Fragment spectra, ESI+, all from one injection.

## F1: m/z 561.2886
Strong: 227.1274 [C12H19O4+],213.1118 [C11H17O4+],189.1118 [C9H17O4+],125.0961 [C8H13O+]. Medium: 175.0963 [C8H15O4+],83.0860 [C6H11+],143.0701 [C7H11O3+],199.0962 [C10H15O4+],373.1850 [C18H29O8+],97.1015 [C7H13+],401.2163 [C20H33O8+],387.2006 [C19H31O8+],111.0806 [C7H11O+],383.2055 [C20H31O7+],525.2684 [C27H41O10+],157.0857 [C8H13O3+],228.1308,89.0601 [C4H9O2+].
Result: Ion formula probably C27H45O12+. Elutes at 4.5 min.

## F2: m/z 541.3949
Strong: 89.0602 [C4H9O2+],133.0859,117.0911 [C6H13O2+],135.0804 [C9H11O+]. Medium: 87.0445 [C4H7O2+],101.0600 [C5H9O2+],115.0756 [C6H11O2+],312.1800,83.0860 [C6H11+],125.0961 [C8H13O+],95.0859 [C7H11+],81.0704 [C6H9+],177.1142,227.1271 [C12H19O4+],107.0857 [C8H11+],97.1016 [C7H13+],137.1324 [C10H17+],111.0806 [C7H11O+].
Result: Tentatively PPG (9), CC(O)COC(C)COC(C)COC(C)COC(C)COC(C)COC(C)COC(C)COC(C)CO or a related isomer (C27H56O10, [M+H]+). Elutes at 4.4 min.
Possible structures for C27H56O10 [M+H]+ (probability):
  PPG (9), CC(O)COC(C)COC(C)COC(C)COC(C)COC(C)COC(C)COC(C)COC(C)CO, p=0.31
  not listed, p=0.69

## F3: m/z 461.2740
Strong: 215.1276 [C11H19O4+],111.0443 [C6H7O2+],129.0546 [C6H9O3+],443.2635 [C23H39O8+],101.0600 [C5H9O2+]. Medium: 83.0861 [C6H11+],315.2162 [C17H31O5+],147.0651 [C6H11O4+],211.1326 [C12H19O3+],229.1431 [C12H21O4+],444.2668,216.1309,83.0497 [C5H7O+]. Weak: 316.2195,141.0908 [C8H13O2+],112.0476,179.1065 [C11H15O2+],130.0579.
Result: Ion C23H41O9+, likely [M+H]+ of C23H40O9; structure open. Elutes at 4.5 min.

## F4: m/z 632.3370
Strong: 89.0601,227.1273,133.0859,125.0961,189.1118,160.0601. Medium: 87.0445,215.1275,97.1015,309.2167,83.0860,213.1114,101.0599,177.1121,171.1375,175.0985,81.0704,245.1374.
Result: Low-mass fragments fit 101.0599 C5H9O2+, 97.1015 C7H13+, 89.0601 C4H9O2+, 87.0445 C4H7O2+, 83.0860 C6H11+, 81.0704 C6H9+. No formula scored well. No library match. Elutes at 4.4 min.

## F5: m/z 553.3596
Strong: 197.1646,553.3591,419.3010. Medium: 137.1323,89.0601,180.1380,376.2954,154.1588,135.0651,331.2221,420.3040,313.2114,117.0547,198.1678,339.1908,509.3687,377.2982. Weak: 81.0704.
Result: Low-mass fragments fit 154.1588 C10H20N+, 137.1323 C10H17+, 117.0547 C5H9O3+, 89.0601 C4H9O2+, 81.0704 C6H9+. Formula candidates: C26H54N2O8P+, score 0.39; C28H49N4O7+, score 0.30. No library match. Elutes at 4.7 min.

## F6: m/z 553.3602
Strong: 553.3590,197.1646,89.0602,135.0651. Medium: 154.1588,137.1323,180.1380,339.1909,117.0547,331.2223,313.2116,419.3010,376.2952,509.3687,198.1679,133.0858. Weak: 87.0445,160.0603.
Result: Low-mass fragments fit 154.1588 C10H20N+, 137.1323 C10H17+, 117.0547 C5H9O3+, 89.0602 C4H9O2+, 87.0445 C4H7O2+. Formula candidates: C26H54N2O8P+, score 0.18; C28H49N4O7+, score 0.17. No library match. Elutes at 4.6 min.

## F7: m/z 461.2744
Strong: 111.0443 [C6H7O2+],129.0546 [C6H9O3+],443.2634 [C23H39O8+],147.0650 [C6H11O4+],101.0600 [C5H9O2+],83.0860 [C6H11+],229.1431 [C12H21O4+],211.1326 [C12H19O3+],215.1275 [C11H19O4+]. Medium: 444.2672,89.0602 [C4H9O2+],83.0496 [C5H7O+],133.0858,315.2162 [C17H31O5+],141.0909 [C8H13O2+],115.0756 [C6H11O2+],255.1578. Weak: 81.0704 [C6H9+].
Result: Ion C23H41O9+, likely [M+H]+ of C23H40O9; structure open. Elutes at 4.6 min.

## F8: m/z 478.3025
Strong: 443.2637 [C23H39O8+],255.1586 [C14H23O4+],89.0602 [C4H9O2+],227.1273 [C12H19O4+],111.0443 [C6H7O2+],129.0546 [C6H9O3+],215.1272 [C11H19O4+],125.0961 [C8H13O+]. Medium: 101.0600 [C5H9O2+],135.1168 [C10H15+],83.0860 [C6H11+],444.2670,189.1120 [C9H17O4+],115.0756 [C6H11O2+],217.1429 [C11H21O4+],133.0859,229.1429 [C12H21O4+],245.1375 [C12H21O5+].
Result: Ion formula probably C23H44NO9+. Elutes at 4.6 min.

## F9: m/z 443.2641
Strong: 443.2626 [precursor],111.0442 [C6H7O2+],129.0546 [C6H9O3+],83.0860 [C6H11+],101.0600 [C5H9O2+],147.0650 [C6H11O4+],125.0961 [C8H13O+]. Medium: 135.1167 [C10H15+],97.1015 [C7H13+],211.1324 [C12H19O3+],229.1431 [C12H21O4+],189.1119 [C9H17O4+],217.1430 [C11H21O4+],107.0858 [C8H11+],89.0601 [C4H9O2+],153.1272 [C10H17O+],81.0704 [C6H9+],215.1273 [C11H19O4+].
Result: The ion is C23H39O8+. A better scan would help confirm this. Elutes at 4.5 min.

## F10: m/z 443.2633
Strong: 111.0443 [C6H7O2+],129.0546 [C6H9O3+],443.2629 [precursor],101.0600 [C5H9O2+],147.0651 [C6H11O4+],83.0860 [C6H11+]. Medium: 211.1326 [C12H19O3+],229.1431 [C12H21O4+],83.0497 [C5H7O+],215.1273 [C11H19O4+],179.1064 [C11H15O2+],141.0909 [C8H13O2+],112.0476. Weak: 197.1170 [C11H17O3+],130.0580,212.1361,230.1466,101.0964 [C6H13O+].
Result: Ion C23H39O8+, likely [M+H]+ of C23H38O8; structure open. Elutes at 4.7 min.
Possible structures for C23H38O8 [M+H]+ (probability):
  CC1(C)COC(=O)CCCCC(=O)OCCCCCCOC(=O)CCCCC(=O)OC1, p=0.15
  CC1(C)CCOC(=O)CCCCC(=O)OCC(C)(C)COC(=O)CCCCC(=O)OC1 (in silico), p=0.11
  not listed, p=0.74

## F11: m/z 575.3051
Strong: 227.1274 [C12H19O4+],189.1118 [C9H17O4+],125.0961 [C8H13O+],213.1118 [C11H17O4+]. Medium: 387.2006 [C19H31O8+],97.1015 [C7H13+],83.0860 [C6H11+],143.0701 [C7H11O3+],175.0963 [C8H15O4+],539.2841 [C28H43O10+],199.0961 [C10H15O4+],369.1901 [C19H29O7+],228.1308,415.2318 [C21H35O8+],401.2163 [C20H33O8+],153.0907 [C9H13O2+],245.1378 [C12H21O5+],383.2057 [C20H31O7+].
Result: Ion formula probably C28H47O12+. Elutes at 4.6 min.

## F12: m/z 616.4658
Strong: 117.0911 [C6H13O2+],175.1326 [C9H19O3+]. Medium: 89.0601 [C4H9O2+],227.1273 [C12H19O4+],133.0858,115.0755 [C6H11O2+],233.1743 [C12H25O4+],125.0961 [C8H13O+],189.1119 [C9H17O4+],135.0803 [C9H11O+],87.0445 [C4H7O2+]. Weak: 213.1105,118.0943,170.1173 [C9H16NO2+],447.3455,97.1015 [C7H13+],99.0808 [C6H11O+],83.0860 [C6H11+].
Result: Likely PPG (10), CC(O)COC(C)COC(C)COC(C)COC(C)COC(C)COC(C)COC(C)COC(C)COC(C)CO or a close isomer (C30H62O11, [M+NH4]+). Class: Organooxygen compounds. Elutes at 4.5 min.
Possible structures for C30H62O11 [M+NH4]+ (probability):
  PPG (10), CC(O)COC(C)COC(C)COC(C)COC(C)COC(C)COC(C)COC(C)COC(C)COC(C)CO, p=0.45
  CC(O)COC(C)COC(C)COC(C)COC(C)COCC(C)OCC(C)OCC(C)OCC(C)OCC(C)O, p=0.05
  not listed, p=0.50

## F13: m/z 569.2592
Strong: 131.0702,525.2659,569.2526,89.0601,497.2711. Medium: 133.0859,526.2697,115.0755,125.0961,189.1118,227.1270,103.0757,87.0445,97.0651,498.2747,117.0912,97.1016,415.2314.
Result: Low-mass fragments fit 117.0912 C6H13O2+, 115.0755 C6H11O2+, 103.0757 C5H11O2+, 97.1016 C7H13+, 97.0651 C6H9O+, 89.0601 C4H9O2+, 87.0445 C4H7O2+. Formula candidates: C26H42NaO12+, score 0.08. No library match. Elutes at 4.4 min.

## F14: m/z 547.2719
Strong: 129.0546 [C6H9O3+],111.0442 [C6H7O2+],83.0860 [C6H11+],227.1273 [C12H19O4+],101.0600 [C5H9O2+],147.0650 [C6H11O4+],89.0601 [C4H9O2+],125.0961 [C8H13O+],189.1118 [C9H17O4+],415.2318 [C21H35O8+]. Medium: 211.1324 [C12H19O3+],97.1015 [C7H13+],133.0857,229.1430 [C12H21O4+],87.0445 [C4H7O2+],397.2218 [C21H33O7+],83.0496 [C5H7O+],213.1113 [C11H17O4+].
Result: Ion C26H43O12+, likely [M+H]+ of C26H42O12; structure open. Class: Carboxylic acids and derivatives. A better scan would help confirm this. Elutes at 4.4 min.
Possible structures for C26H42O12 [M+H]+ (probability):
  O=C(O)CCCCC(=O)OCCCCOC(=O)CCCCC(=O)OCCCCOC(=O)CCCCC(=O)O (in silico), p=0.12
  not listed, p=0.88

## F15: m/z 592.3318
Strong: 227.1275 [C12H19O4+],189.1119 [C9H17O4+],387.2007 [C19H31O8+]. Medium: 125.0961 [C8H13O+],213.1118 [C11H17O4+],97.1015 [C7H13+],539.2842 [C28H43O10+],415.2320 [C21H35O8+],199.0963 [C10H15O4+],369.1902 [C19H29O7+],557.2946 [C28H45O11+],401.2165 [C20H33O8+],83.0860 [C6H11+],143.0701 [C7H11O3+],228.1309,397.2214 [C21H33O7+],245.1379 [C12H21O5+],175.0963 [C8H15O4+].
Result: Ion formula probably C28H50NO12+. Elutes at 4.6 min.

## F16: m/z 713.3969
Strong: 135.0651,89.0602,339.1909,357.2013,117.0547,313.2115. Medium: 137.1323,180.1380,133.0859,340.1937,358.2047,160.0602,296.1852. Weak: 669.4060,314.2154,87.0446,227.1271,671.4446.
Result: The ion at 357.2013 would be the monomer if this is a proton-bound dimer. Low-mass fragments fit 137.1323 C10H17+, 117.0547 C5H9O3+, 89.0602 C4H9O2+, 87.0446 C4H7O2+. No formula scored well. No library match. Elutes at 4.6 min.

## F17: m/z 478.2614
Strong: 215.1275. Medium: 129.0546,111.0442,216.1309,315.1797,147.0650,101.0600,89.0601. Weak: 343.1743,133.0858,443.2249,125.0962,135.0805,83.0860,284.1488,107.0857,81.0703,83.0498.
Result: Formula candidates: C26H40NO5S+, score 0.75. If right, neutral C26H39NO5S, [M+H]+. Assuming C26H40NO5S+: fragments: 443.2249 C26H35O4S+, 343.1743 C21H27O2S+, 315.1797 C20H27OS+, 215.1275 C11H19O4+, 147.0650 C6H11O4+, 129.0546 C6H9O3+, 125.0962 C8H13O+, 111.0442 C6H7O2+, 101.0600 C5H9O2+. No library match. Elutes at 4.4 min.

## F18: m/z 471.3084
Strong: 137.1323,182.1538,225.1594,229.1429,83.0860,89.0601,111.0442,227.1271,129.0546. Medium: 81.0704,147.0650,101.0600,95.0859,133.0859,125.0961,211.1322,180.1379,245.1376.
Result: Low-mass fragments fit 137.1323 C10H17+, 111.0442 C6H7O2+, 101.0600 C5H9O2+, 95.0859 C7H11+, 89.0601 C4H9O2+, 83.0860 C6H11+, 81.0704 C6H9+. Formula candidates: C24H43N2O7+, score 0.13. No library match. Elutes at 4.4 min.

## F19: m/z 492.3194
Strong: 215.1275 [C11H19O4+],115.0755 [C6H11O2+]. Medium: 129.0546 [C6H9O3+],111.0442 [C6H7O2+],101.0600 [C5H9O2+],229.1430 [C12H21O4+],147.0650 [C6H11O4+],329.1954 [C17H29O6+],216.1308,89.0602 [C4H9O2+],429.2481 [C22H37O8+],83.0860 [C6H11+],211.1325 [C12H19O3+],492.3213 [precursor],133.0859. Weak: 298.1641,357.1901,343.1740.
Result: Ion formula probably C24H46NO9+. A better scan would help confirm this. Elutes at 4.5 min.

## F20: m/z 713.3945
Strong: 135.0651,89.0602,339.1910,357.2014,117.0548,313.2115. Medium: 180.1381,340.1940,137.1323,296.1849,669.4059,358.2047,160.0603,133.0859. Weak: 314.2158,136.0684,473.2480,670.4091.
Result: Precursor loses CO2 to 669.4059. Low-mass fragments fit 137.1323 C10H17+, 117.0548 C5H9O3+, 89.0602 C4H9O2+. No formula scored well. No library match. Elutes at 4.6 min.

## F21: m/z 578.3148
Strong: 213.1118 [C11H17O4+],227.1274 [C12H19O4+],199.0962 [C10H15O4+],175.0963 [C8H15O4+],387.2005 [C19H31O8+],401.2163 [C20H33O8+]. Medium: 189.1118 [C9H17O4+],143.0701 [C7H11O3+],125.0961 [C8H13O+],83.0860 [C6H11+],373.1852 [C18H29O8+],525.2686 [C27H41O10+],383.2055 [C20H31O7+],543.2789 [C27H43O11+],157.0858 [C8H13O3+],111.0806 [C7H11O+],89.0601 [C4H9O2+],97.1015 [C7H13+].
Result: Ion formula probably C27H48NO12+. Elutes at 4.4 min.

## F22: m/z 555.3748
Strong: 131.0703 [C6H11O3+],117.0911 [C6H13O2+]. Medium: 115.0755 [C6H11O2+],103.0756 [C5H11O2+],89.0601 [C4H9O2+],133.0858,175.1326 [C9H19O3+]. Weak: 87.0445 [C4H7O2+],132.0735,97.0651 [C6H9O+],447.3460,189.1118 [C9H17O4+],137.1323 [C10H17+],125.0960 [C8H13O+],95.0859 [C7H11+],81.0704 [C6H9+],555.3696 [precursor],135.0803 [C9H11O+].
Result: Ion C27H55O11+, likely [M+H]+ of C27H54O11; structure open. Elutes at 4.3 min.
Possible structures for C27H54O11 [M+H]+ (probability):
  CC(O)COC(C)COC(C)COC(C)COC(C)COC(C)COC(C)COC(C)COC(C)C(=O)O (in silico), p=0.14
  CC(O)COC(C)COC(C)COC(C)C(=O)OC(C)COC(C)COC(C)COC(C)COC(C)CO, p=0.08
  CC(O)COC(C)COC(C)COC(C)COC(C)COC(C)COC(C)COC(C)COCCC(=O)O, p=0.07
  not listed, p=0.71

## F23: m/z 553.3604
Strong: 197.1645 [C11H21N2O+],419.3008,553.3591 [precursor],376.2951,89.0601 [C4H9O2+]. Medium: 420.3040,137.1323 [C10H17+],154.1588 [C10H20N+],180.1379 [C11H18NO+],131.0702 [C6H11O3+],135.0650 [C5H11O4+],331.2219 [C16H31N2O5+],198.1679,133.0858,313.2115 [C16H29N2O4+],117.0547 [C5H9O3+],377.2982,81.0703 [C6H9+].
Result: Ion formula probably C26H54N2O8P+. Another ion of the same compound would help confirm this. Elutes at 4.4 min.

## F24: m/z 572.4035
Strong: 131.0703 [C6H11O3+],89.0601 [C4H9O2+],133.0858,135.0803 [C9H11O+]. Medium: 87.0445 [C4H7O2+],117.0911 [C6H13O2+],189.1119 [C9H17O4+],177.1119,103.0756 [C5H11O2+],101.0600 [C5H9O2+],125.0961 [C8H13O+],227.1272 [C12H19O4+],115.0755 [C6H11O2+],97.0651 [C6H9O+],97.1015 [C7H13+],83.0860 [C6H11+],132.0735,81.0704 [C6H9+].
Result: Ion formula probably C27H58NO11+. A better scan would help confirm this. Elutes at 4.4 min.
Possible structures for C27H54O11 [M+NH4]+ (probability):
  CC(O)COC(C)COC(C)COC(C)COC(C)COC(C)COC(C)COC(C)COC(C)C(=O)O (in silico), p=0.13
  CC(O)COC(C)COC(C)COC(C)C(=O)OC(C)COC(C)COC(C)COC(C)COC(C)CO, p=0.04
  not listed, p=0.83

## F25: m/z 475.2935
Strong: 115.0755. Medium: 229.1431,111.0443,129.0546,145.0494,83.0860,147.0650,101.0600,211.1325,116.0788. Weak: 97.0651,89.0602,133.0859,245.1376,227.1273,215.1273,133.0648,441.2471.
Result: Low-mass fragments fit 115.0755 C6H11O2+, 111.0443 C6H7O2+, 101.0600 C5H9O2+, 97.0651 C6H9O+, 89.0602 C4H9O2+, 83.0860 C6H11+. No formula scored well. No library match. Elutes at 4.6 min.

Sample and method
Listed for the study as a whole: Homo sapiens, environmental samples
Mass spectrometer: Orbitrap (Q-Exactive)
Study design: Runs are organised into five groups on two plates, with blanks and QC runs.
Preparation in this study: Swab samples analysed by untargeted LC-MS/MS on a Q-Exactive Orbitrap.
This injection: material: swab
Repository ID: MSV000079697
